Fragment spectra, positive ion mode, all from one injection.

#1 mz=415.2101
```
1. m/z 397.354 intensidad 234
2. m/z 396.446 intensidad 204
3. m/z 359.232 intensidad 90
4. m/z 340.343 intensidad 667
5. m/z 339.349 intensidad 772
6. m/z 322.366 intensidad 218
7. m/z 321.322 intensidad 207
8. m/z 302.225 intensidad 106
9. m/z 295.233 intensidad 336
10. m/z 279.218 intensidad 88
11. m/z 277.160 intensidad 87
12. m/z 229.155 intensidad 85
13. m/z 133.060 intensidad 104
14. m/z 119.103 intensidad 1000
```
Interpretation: Best ion formula, uncertain: C24H31O6+. A better scan would help confirm this. Some main peaks are unassigned, so the spectrum may be mixed. Retention 11.7 min.

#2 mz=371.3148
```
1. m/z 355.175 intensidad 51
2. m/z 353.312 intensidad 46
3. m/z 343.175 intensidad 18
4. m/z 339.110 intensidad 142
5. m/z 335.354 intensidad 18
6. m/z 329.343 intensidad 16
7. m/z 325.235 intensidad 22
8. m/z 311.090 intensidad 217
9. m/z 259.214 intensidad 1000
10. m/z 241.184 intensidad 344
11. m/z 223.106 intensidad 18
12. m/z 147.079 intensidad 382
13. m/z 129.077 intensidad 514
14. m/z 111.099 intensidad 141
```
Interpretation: Best ion formula, uncertain: C22H43O4+. A better scan would help confirm this. Some main peaks are unassigned, so the spectrum may be mixed. Retention 11.7 min.

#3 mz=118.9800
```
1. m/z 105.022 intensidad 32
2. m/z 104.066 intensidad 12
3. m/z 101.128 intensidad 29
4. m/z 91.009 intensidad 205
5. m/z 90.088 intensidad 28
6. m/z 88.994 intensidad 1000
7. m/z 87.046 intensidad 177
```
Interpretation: Likely inorganic or metal-containing ion. A better scan would help confirm this. (p = 0.78). Retention 11.7 min.

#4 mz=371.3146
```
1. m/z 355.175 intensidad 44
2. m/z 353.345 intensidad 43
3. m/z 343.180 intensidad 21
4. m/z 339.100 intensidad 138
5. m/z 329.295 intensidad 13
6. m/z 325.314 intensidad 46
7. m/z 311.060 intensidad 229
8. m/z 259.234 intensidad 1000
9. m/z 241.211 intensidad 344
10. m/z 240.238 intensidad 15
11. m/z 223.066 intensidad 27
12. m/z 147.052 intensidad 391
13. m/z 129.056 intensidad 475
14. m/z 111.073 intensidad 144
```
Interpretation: Best ion formula, uncertain: C22H43O4+. A better scan would help confirm this. Some main peaks are unassigned, so the spectrum may be mixed. Retention 11.7 min.

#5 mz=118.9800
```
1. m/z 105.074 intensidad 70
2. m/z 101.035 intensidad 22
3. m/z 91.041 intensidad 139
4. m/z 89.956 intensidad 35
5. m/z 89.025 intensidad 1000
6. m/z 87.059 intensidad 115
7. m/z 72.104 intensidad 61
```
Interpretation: Likely inorganic or metal-containing ion. A better scan would help confirm this. (p = 0.78). Retention 11.7 min.

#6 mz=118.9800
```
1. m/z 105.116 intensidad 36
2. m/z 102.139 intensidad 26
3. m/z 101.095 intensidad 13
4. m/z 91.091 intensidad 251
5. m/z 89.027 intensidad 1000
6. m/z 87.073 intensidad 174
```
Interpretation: Likely inorganic or metal-containing ion. A better scan would help confirm this. (p = 0.78). Retention 11.7 min.

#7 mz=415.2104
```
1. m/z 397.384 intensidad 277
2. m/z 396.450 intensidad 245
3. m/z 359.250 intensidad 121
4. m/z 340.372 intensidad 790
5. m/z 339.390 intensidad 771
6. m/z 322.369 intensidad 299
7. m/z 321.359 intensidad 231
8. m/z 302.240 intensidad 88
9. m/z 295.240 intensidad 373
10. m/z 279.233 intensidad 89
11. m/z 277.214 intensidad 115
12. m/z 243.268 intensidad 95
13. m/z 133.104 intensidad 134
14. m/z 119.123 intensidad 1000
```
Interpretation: Best ion formula, uncertain: C24H31O6+. A better scan would help confirm this. Some main peaks are unassigned, so the spectrum may be mixed. Retention 11.7 min.

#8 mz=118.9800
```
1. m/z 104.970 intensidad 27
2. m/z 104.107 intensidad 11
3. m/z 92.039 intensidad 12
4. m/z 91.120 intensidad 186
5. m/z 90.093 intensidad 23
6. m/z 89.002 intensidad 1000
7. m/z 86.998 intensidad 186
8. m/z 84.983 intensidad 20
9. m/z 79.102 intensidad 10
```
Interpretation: Likely inorganic or metal-containing ion. A better scan would help confirm this. (p = 0.78). Retention 11.7 min.

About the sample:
Species: Homo sapiens
Acquired on: LTQ Orbitrap Velos (Thermo Scientific)
Sample: material: maternal plasma
Dataset: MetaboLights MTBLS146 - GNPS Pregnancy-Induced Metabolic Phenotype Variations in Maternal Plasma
